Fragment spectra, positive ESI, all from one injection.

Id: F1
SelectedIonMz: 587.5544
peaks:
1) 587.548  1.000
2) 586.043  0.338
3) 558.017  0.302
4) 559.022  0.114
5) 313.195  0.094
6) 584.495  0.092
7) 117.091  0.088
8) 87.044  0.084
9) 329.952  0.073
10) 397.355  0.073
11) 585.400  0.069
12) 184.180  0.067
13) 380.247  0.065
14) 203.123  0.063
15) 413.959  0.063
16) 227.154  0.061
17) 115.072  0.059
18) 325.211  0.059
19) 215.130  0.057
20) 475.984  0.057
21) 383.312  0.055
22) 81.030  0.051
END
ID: By mass alone: 117.091 C6H13O2+, 87.044 C4H7O2+. tR 549 s.

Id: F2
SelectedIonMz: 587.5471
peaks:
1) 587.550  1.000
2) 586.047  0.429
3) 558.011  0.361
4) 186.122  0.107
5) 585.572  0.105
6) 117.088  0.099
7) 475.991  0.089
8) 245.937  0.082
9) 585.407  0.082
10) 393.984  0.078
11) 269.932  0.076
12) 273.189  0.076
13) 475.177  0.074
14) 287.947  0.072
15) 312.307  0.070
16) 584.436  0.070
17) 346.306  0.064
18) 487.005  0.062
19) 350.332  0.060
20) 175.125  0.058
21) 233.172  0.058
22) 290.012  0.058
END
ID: Ion formula probably C36H72N2NaO2+. This ion alone may not settle the call. Much of the strong signal is not assigned to this ion. tR 546 s.

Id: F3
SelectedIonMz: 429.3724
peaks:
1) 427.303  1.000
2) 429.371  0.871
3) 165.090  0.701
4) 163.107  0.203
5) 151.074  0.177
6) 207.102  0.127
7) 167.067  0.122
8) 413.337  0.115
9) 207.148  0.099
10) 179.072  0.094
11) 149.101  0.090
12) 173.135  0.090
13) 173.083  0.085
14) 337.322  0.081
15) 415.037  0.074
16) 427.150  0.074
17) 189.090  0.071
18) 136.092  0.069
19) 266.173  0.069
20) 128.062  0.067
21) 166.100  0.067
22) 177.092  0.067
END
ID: Ion formula probably C29H49O2+. tR 547 s.

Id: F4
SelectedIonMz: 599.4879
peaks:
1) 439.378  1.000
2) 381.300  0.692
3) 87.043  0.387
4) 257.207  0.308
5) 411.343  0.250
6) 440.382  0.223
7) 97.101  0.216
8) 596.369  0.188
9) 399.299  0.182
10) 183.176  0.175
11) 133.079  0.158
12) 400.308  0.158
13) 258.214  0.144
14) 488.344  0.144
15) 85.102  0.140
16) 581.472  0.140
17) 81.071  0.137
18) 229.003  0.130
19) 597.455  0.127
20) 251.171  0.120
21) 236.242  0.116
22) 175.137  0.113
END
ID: By mass alone: 97.101 C7H13+, 85.102 C6H13+. tR 566 s.

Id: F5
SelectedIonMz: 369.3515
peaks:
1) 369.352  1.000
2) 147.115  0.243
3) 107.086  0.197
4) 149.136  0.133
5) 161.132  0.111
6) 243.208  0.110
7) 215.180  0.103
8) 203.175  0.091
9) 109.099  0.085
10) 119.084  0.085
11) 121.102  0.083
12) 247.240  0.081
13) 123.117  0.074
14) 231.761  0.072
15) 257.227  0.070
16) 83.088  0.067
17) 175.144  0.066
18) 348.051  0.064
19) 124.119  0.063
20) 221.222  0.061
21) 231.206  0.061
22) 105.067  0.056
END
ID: Composition C27H45+; not identified further. This scan alone may not settle the call. tR 577 s.

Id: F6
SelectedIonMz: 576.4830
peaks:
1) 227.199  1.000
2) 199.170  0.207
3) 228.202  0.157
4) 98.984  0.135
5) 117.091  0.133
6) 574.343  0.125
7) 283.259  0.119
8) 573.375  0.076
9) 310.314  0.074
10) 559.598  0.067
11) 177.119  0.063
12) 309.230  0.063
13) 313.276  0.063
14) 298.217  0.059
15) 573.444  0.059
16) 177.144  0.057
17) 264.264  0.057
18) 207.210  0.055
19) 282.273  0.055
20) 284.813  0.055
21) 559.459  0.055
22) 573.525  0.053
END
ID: Ion formula probably C32H66NO7+. tR 554 s.
Assigned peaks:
  559.459 C32H63O7+
  298.217 C20H28NO+
  227.199 C14H27O2+
  207.210 C15H27+
  117.091 C6H13O2+

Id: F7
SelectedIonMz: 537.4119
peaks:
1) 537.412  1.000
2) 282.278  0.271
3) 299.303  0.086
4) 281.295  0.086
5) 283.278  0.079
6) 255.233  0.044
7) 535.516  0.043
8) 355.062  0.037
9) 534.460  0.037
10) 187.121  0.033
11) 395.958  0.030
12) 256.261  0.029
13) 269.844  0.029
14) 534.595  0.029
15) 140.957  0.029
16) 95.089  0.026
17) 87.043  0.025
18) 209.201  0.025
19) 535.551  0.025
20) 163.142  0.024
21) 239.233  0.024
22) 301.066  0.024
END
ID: Ion formula probably C30H58NaO6+. This ion alone may not settle the call. tR 556 s.

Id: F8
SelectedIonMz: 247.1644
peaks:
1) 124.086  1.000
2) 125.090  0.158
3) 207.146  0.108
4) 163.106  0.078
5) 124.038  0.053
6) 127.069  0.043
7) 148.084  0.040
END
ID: Ion formula probably C11H23N2O4+. This scan alone may not settle the call. Much of the strong signal is not assigned to this ion. tR 567 s.

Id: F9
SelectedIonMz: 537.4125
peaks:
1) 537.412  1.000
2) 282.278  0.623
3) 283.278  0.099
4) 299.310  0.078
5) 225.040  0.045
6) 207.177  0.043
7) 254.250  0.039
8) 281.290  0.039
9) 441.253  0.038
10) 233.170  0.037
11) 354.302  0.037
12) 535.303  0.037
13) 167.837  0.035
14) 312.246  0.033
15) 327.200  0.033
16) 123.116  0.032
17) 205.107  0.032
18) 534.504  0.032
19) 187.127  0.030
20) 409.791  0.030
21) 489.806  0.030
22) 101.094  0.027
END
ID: Ion formula probably C30H58NaO6+. This ion alone may not settle the call. tR 558 s.

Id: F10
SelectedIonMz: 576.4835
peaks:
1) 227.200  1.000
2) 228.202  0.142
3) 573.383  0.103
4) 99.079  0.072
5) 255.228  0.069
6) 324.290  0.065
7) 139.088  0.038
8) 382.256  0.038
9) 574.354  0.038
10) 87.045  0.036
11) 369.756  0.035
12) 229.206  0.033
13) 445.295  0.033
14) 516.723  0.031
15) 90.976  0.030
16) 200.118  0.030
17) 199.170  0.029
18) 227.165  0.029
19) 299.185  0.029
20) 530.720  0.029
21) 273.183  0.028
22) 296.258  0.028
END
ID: Ion formula probably C32H66NO7+. This ion alone may not settle the call. tR 553 s.
Assigned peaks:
  227.200 C14H27O2+

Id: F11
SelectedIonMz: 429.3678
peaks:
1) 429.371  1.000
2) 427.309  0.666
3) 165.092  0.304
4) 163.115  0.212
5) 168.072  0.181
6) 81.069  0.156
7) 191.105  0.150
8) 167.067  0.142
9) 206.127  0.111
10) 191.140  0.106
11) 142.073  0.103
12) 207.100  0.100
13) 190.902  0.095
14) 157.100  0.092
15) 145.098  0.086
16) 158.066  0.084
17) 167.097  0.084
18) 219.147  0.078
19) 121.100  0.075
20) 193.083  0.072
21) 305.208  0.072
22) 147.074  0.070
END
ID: By mass alone: 121.100 C9H13+, 81.069 C6H9+. tR 548 s.

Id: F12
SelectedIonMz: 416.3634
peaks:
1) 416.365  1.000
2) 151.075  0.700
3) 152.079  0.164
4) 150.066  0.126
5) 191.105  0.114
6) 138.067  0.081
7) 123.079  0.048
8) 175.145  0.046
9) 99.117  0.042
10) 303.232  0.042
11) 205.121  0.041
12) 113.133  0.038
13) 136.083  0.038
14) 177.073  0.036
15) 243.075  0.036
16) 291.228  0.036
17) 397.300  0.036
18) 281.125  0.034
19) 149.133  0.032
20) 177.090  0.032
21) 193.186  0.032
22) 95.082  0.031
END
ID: By mass alone: 113.133 C8H17+, 99.117 C7H15+. tR 565 s.

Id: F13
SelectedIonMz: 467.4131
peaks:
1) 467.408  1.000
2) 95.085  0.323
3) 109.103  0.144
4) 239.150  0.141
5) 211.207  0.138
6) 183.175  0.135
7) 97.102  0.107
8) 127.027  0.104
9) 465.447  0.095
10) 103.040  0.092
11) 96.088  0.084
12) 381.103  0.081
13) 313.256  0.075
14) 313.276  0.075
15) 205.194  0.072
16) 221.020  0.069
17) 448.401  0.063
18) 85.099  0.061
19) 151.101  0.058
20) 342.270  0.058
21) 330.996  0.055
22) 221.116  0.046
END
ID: By mass alone: 103.040 C4H7O3+, 97.102 C7H13+, 95.085 C7H11+. tR 561 s.

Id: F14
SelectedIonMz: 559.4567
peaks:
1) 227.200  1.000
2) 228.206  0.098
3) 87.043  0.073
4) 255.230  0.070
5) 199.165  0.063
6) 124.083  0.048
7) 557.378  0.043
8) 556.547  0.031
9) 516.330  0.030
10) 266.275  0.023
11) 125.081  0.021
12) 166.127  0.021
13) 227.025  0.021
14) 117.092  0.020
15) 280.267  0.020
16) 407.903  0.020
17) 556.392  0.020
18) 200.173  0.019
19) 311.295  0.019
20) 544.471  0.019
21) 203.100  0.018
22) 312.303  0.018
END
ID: Ion formula probably C32H63O7+. This scan alone may not settle the call. tR 553 s.
Structure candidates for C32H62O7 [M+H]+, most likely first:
  CCCCCCCCCCCC(=O)OCCOCCOCCOCCOC(=O)CCCCCCCCCCC 18%
  other 82%
Assigned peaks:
  255.230 C16H31O2+
  227.200 C14H27O2+
  87.043 C4H7O2+

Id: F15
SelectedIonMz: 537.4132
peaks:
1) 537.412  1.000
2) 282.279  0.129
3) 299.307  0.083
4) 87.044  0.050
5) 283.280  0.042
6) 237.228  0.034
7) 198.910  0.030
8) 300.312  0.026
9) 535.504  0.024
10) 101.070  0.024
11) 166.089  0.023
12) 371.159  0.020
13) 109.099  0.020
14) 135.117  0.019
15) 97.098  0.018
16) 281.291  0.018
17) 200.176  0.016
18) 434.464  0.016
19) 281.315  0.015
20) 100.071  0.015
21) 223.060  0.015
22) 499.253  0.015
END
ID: Ion formula probably C30H58NaO6+. This ion alone may not settle the call. tR 557 s.

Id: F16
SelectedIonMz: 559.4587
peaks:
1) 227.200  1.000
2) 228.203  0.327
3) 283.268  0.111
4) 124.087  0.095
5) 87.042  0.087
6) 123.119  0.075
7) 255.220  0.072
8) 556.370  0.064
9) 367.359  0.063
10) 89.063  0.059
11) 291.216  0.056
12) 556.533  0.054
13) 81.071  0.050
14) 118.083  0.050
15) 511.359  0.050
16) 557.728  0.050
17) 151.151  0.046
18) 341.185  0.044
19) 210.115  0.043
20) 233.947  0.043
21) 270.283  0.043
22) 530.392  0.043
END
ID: Ion formula probably C32H63O7+. tR 554 s.
Structure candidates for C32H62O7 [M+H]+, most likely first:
  CCCCCCCCCCCC(=O)OCCOCCOCCOCCOC(=O)CCCCCCCCCCC 14%
  other 86%
Assigned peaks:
  291.216 C15H31O5+
  227.200 C14H27O2+
  81.071 C6H9+

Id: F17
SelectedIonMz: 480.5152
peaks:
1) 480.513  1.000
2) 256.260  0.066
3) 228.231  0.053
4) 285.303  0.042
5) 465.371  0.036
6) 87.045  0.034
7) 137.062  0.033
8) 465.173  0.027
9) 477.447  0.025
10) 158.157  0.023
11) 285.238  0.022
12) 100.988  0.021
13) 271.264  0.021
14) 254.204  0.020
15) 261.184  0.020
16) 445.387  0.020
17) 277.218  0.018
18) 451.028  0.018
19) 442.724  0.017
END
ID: Ion formula probably C32H66NO+. This scan alone may not settle the call. tR 563 s.

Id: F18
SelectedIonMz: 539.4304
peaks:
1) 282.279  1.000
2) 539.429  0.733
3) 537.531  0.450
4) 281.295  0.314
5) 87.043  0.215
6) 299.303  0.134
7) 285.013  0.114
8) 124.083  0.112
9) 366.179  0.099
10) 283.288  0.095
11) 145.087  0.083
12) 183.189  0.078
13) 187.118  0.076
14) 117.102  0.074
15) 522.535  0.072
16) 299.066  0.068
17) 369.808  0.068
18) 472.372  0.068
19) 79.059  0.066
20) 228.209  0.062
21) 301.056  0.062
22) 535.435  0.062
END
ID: By mass alone: 117.102 C5H13N2O+, 87.043 C4H7O2+. tR 551 s.

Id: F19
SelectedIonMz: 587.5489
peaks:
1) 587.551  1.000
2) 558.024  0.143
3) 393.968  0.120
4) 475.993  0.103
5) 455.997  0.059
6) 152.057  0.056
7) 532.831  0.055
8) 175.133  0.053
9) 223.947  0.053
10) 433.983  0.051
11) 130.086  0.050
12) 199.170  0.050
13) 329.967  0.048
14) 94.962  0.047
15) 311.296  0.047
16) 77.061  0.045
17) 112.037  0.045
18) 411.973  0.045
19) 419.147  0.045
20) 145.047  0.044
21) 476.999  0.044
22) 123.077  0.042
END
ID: Ion formula probably C36H72N2NaO2+. This ion alone may not settle the call. tR 548 s.

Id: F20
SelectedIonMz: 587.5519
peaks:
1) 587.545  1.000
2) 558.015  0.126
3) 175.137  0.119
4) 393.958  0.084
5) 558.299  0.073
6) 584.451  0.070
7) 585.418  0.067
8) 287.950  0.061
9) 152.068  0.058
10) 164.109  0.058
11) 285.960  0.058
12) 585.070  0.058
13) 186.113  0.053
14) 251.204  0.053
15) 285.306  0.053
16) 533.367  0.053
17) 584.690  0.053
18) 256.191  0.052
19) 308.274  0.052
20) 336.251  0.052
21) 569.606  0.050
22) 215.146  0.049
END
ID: Ion formula probably C36H72N2NaO2+. This ion alone may not settle the call. tR 549 s.

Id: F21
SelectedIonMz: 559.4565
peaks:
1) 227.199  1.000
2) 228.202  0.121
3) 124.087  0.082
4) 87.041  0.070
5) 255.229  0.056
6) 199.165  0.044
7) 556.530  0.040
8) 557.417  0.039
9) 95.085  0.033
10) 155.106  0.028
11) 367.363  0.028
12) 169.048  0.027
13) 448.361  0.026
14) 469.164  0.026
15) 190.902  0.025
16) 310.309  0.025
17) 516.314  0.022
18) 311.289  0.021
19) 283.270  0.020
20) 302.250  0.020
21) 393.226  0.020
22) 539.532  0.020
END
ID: Composition C32H63O7+; not identified further. This scan alone may not settle the call. tR 552 s.
Structure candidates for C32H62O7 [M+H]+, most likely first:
  CCCCCCCCCCCC(=O)OCCOCCOCCOCCOC(=O)CCCCCCCCCCC 17%
  other 83%
Assigned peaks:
  227.199 C14H27O2+

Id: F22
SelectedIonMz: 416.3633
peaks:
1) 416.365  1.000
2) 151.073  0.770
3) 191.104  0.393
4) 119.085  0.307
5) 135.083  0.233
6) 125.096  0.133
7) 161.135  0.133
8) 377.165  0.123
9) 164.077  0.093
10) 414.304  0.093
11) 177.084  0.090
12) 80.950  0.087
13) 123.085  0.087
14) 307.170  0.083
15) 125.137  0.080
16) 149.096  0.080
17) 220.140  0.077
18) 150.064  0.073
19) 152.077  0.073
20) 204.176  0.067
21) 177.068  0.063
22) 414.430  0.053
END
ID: Formula candidates: C26H46N3O+, score 0.21. By mass alone: 125.096 C8H13O+, 119.085 C9H11+. tR 564 s.

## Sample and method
Source: Homo sapiens
Mass spectrometer: maXis
Study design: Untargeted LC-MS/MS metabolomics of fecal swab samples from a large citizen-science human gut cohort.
Material: feces
Extract: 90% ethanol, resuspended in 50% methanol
Clinical group: unhealthy (not otherwise specified)
Study: AmericanGut3K dataset
Accession: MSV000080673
